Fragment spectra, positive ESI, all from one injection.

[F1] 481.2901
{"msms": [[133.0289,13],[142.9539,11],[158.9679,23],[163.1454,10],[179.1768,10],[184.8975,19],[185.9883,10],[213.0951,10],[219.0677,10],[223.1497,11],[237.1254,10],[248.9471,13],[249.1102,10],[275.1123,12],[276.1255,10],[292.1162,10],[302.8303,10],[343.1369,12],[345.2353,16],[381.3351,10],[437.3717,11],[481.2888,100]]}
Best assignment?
Tentative composition C28H43NaO3P+. This ion alone may not settle the call. Retention time: 9.3 min.

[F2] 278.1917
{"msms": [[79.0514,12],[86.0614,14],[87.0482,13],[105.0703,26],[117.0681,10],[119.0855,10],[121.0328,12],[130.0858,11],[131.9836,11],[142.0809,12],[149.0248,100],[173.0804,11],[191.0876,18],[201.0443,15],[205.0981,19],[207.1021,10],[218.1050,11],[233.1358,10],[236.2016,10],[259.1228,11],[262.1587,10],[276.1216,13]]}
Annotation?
Tentative composition C20H24N+. Much of the strong signal is not assigned to this ion. Retention time: 10.2 min.

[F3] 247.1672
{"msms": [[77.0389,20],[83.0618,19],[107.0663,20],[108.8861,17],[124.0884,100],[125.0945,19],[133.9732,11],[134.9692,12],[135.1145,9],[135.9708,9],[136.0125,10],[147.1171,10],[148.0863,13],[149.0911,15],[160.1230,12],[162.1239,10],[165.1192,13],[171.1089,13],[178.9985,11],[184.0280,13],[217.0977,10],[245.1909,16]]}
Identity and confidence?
Tentative composition C12H19N6+. Retention time: 9.8 min.

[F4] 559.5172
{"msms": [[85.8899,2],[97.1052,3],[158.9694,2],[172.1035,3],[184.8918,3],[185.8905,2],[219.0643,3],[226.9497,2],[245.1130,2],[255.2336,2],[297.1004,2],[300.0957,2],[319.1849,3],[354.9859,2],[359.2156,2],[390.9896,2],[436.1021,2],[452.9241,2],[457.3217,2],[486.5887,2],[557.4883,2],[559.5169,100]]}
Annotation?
Ion formula C34H68N2NaO2+; adduct and structure open. This ion alone may not settle the call. Retention time: 11.2 min.

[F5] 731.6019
{"msms": [[143.0897,6],[148.0784,8],[158.0896,11],[164.9201,9],[166.1119,8],[167.9951,6],[184.0729,100,"C5H15NO4P+"],[184.1039,10],[185.0747,14],[190.9000,6],[278.9363,6],[323.0965,9],[326.2198,8],[375.2754,7],[383.7911,7],[385.8617,7],[396.9358,7],[471.8163,6],[482.8254,7],[483.3148,7],[560.8240,6],[688.6238,7]]}
What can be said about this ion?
Tentative composition C41H84N2O6P+. Retention time: 8.2 min.

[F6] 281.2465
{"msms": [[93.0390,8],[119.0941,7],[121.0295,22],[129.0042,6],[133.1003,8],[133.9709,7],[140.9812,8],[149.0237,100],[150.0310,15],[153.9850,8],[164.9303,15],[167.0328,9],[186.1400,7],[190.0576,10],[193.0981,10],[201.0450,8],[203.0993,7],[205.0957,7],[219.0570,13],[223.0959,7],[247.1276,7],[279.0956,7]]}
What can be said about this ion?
Tentative composition C18H33O2+. This scan alone may not settle the call. Much of the strong signal is not assigned to this ion. Retention time: 7.4 min.

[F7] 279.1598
{"msms": [[53.9054,8],[91.0536,8,"C7H7+"],[97.1052,9],[111.0416,7],[111.0833,8],[121.0307,9],[149.0240,100,"C8H5O3+"],[150.0282,8],[151.1491,7,"C11H19+"],[153.1868,8],[155.0836,9],[164.9251,7],[167.0867,7,"C13H11+"],[168.0388,7],[178.0768,8],[184.8972,9],[191.0894,14],[201.0483,13],[217.8685,7],[219.0555,9],[233.1349,12],[235.1851,7]]}
What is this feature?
[M+H]+ of C16H22O4; a weak lead is Dibutyl phthalate, CCCCOC(=O)c1ccccc1C(=O)OCCCC or something close to it. Class: Benzene and substituted derivatives. Retention time: 8.7 min.
Possible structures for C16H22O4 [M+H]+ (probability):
  0.10 Octyl hydrogen phthalate, CCCCCCCCOC(=O)c1ccccc1C(=O)O
  0.05 Dibutyl phthalate, CCCCOC(=O)c1ccccc1C(=O)OCCCC
  0.03 Diisobutyl phthalate, CC(C)COC(=O)c1ccccc1C(=O)OCC(C)C
  0.82 something else

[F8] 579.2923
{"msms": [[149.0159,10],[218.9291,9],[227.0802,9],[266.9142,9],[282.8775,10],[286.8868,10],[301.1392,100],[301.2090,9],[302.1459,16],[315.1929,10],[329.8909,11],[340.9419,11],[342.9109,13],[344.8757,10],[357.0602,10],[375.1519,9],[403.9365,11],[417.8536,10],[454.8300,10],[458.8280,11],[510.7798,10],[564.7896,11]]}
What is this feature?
Ion formula C32H44NaO8+; adduct and structure open. This ion alone may not settle the call. Retention time: 6.9 min.

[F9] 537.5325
{"msms": [[89.0671,5],[100.1193,3],[122.1460,3],[123.0793,4],[148.0854,3],[148.8507,3],[163.0032,3],[259.2054,3],[263.0536,3],[267.7915,3],[274.3040,3],[281.2955,24,"C18H37N2+"],[282.2790,100,"C18H36NO+"],[283.2803,33],[284.2870,3],[286.2034,3],[299.3058,23,"C18H39N2O+"],[317.1317,3],[519.5773,3],[535.3237,8],[535.3734,3],[535.4881,3]]}
Identity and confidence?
[M+H]+ of C34H68N2O2; a weak lead is N-[2-(hexadecanoylamino)ethyl]hexadecanamide, CCCCCCCCCCCCCCCC(=O)NCCNC(=O)CCCCCCCCCCCCCCC or something close to it. This scan alone may not settle the call. Retention time: 11.2 min.
Possible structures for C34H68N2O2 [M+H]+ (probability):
  0.70 N-[2-(hexadecanoylamino)ethyl]hexadecanamide, CCCCCCCCCCCCCCCC(=O)NCCNC(=O)CCCCCCCCCCCCCCC
  0.30 something else

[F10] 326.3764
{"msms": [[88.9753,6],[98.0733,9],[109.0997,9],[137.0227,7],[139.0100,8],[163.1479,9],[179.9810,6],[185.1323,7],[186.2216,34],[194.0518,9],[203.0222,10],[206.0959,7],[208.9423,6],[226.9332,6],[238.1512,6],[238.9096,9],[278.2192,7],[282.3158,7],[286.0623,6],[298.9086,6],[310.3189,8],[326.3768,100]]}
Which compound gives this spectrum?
Tentative composition C22H48N+. This scan alone may not settle the call. Retention time: 7.2 min.

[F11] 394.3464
{"msms": [[95.0051,1],[130.1492,1],[134.0969,26,"C9H12N+"],[135.0993,2],[149.1425,1],[158.9714,1],[162.1062,1],[172.0978,1],[184.8919,1],[187.1612,1],[249.8821,1],[251.1655,1],[252.1772,2,"C18H22N+"],[282.2214,1,"C20H28N+"],[322.2524,10,"C23H32N+ (C5H12 lost)"],[323.2580,6],[324.2635,2],[329.3227,1],[355.2540,1],[375.4527,1],[377.2649,1],[394.3458,100,"C28H44N+ precursor"]]}
Identity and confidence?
[M+H]+ of C28H43N; a weak lead is DODPA, CC(C)(C)CC(C)(C)c1ccc(Nc2ccc(C(C)(C)CC(C)(C)C)cc2)cc1 or something close to it. This scan alone may not settle the call. Retention time: 9.8 min.
Possible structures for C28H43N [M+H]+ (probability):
  0.47 DODPA, CC(C)(C)CC(C)(C)c1ccc(Nc2ccc(C(C)(C)CC(C)(C)C)cc2)cc1
  0.06 CCC(C)CC(C)(C)c1ccc(Nc2ccc(C(C)(C)CC(C)(C)C)cc2)cc1
  0.47 something else

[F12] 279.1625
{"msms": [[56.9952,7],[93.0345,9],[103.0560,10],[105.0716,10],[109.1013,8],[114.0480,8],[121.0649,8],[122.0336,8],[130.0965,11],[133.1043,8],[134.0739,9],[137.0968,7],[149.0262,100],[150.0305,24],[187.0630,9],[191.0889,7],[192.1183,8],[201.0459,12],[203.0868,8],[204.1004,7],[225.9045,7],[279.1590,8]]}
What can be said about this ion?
Ion formula C16H23O4+; adduct and structure open. This scan alone may not settle the call. Much of the strong signal is not assigned to this ion. Retention time: 9.3 min.

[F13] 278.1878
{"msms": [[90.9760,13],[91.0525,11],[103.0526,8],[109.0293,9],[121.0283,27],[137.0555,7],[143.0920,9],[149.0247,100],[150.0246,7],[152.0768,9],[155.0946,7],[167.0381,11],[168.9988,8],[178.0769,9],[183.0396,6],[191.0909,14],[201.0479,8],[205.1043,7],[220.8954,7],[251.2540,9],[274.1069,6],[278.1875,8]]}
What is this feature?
Tentative composition C20H24N+. This scan alone may not settle the call. Retention time: 7.4 min.

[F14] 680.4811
{"msms": [[158.9659,5],[175.1302,4],[233.1780,4],[343.2232,4],[363.1742,5],[383.1443,5,"C22H24O4P+"],[439.2045,25,"C26H32O4P+"],[440.2105,9],[495.2670,99,"C30H40O4P+"],[496.2701,32],[497.2732,9],[551.3294,100,"C34H48O4P+"],[552.3314,36],[553.3398,7,"C34H50O4P+"],[607.3911,81,"C38H56O4P+ (C4H11N lost)"],[607.5158,5],[608.3945,32],[609.3986,5],[663.4544,54,"C42H64O4P+ (NH3 lost)"],[664.4557,22],[665.4597,6],[678.4958,4]]}
Annotation?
Tentative composition C42H67NO4P+. Class: Organic phosphoric acids and derivatives. Retention time: 10.9 min.

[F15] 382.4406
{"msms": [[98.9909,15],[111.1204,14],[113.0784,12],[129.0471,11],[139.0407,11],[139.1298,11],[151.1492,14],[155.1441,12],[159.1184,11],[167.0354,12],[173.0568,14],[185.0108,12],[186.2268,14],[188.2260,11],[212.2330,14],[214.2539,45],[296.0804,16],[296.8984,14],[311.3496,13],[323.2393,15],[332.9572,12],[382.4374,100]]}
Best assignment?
Tentative composition C26H56N+. Much of the strong signal is not assigned to this ion. Retention time: 8.1 min.

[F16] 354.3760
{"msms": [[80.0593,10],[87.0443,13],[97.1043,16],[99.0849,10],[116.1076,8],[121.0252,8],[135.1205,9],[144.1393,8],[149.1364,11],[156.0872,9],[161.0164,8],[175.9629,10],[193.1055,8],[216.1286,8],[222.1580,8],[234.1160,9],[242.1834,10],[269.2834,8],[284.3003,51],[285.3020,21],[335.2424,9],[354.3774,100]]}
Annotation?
Small ions: 87.0443 C4H7O2+. Retention time: 9.5 min.

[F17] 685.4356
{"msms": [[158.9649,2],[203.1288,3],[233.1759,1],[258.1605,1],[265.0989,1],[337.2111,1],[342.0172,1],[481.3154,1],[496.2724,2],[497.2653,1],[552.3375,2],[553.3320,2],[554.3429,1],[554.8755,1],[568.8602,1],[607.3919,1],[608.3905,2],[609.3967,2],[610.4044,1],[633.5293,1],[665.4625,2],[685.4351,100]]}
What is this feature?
Tentative composition C42H63NaO4P+. This ion alone may not settle the call. Retention time: 10.9 min.

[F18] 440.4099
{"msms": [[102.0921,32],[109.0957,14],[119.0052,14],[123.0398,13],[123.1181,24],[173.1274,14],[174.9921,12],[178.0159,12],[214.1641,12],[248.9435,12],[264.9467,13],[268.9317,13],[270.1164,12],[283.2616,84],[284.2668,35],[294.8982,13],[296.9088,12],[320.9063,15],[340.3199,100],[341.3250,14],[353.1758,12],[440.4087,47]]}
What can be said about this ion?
Ion formula C27H54NO3+; adduct and structure open. This scan alone may not settle the call. Much of the strong signal is not assigned to this ion. Retention time: 7.1 min.

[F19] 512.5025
{"msms": [[80.0621,14],[88.0777,10],[102.0924,14,"C5H12NO+"],[113.0680,12],[139.0362,12],[158.9631,9],[183.9554,10],[227.8961,12],[228.2353,17],[228.8964,10],[256.2657,100,"C16H34NO+"],[257.2723,10],[274.2758,26,"C16H36NO2+"],[283.2648,55,"C18H35O2+"],[284.0023,10],[284.2694,17],[310.1341,9],[311.2693,9],[327.2297,9],[371.7911,9],[388.9922,9],[512.5024,55,"C32H66NO3+ precursor"]]}
Which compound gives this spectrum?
Tentative composition C32H66NO3+. Retention time: 8.8 min.

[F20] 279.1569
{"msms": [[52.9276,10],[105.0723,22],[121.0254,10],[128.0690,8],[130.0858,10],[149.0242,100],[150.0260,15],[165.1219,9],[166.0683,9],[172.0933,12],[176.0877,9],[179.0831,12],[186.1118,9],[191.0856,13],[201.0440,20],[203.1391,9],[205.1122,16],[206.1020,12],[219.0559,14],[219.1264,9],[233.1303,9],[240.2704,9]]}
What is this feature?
Ion formula C16H23O4+; adduct and structure open. This scan alone may not settle the call. Retention time: 9.9 min.

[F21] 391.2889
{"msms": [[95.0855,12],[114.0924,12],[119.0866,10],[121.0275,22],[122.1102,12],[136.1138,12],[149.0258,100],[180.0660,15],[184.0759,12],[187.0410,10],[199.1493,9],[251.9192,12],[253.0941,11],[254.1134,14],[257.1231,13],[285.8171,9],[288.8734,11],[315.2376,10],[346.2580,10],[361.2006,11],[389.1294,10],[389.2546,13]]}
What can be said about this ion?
Tentative composition C24H39O4+. This scan alone may not settle the call. Much of the strong signal is not assigned to this ion. Retention time: 9.2 min.

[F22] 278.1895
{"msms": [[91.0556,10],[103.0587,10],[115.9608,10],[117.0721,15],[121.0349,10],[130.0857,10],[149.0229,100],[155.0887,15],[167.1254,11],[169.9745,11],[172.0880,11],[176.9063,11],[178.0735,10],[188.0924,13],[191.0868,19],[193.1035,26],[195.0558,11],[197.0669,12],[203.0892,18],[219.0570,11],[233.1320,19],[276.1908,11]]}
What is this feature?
Ion formula C20H24N+; adduct and structure open. This scan alone may not settle the call. Much of the strong signal is not assigned to this ion. Retention time: 9.8 min.

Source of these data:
Instrument: maXis
Study design: Untargeted LC-MS metabolomics of human breast milk samples to detect maternal drugs and dietary compounds in milk. The runs are milk samples from mothers plus blanks; there is no experimental group design.
Method: RPLC positive mode, maXis impact HD
Run type: blank
Project: human breast milk metabolomics (positive mode)
Tags: breast milk, prenatal, drugs
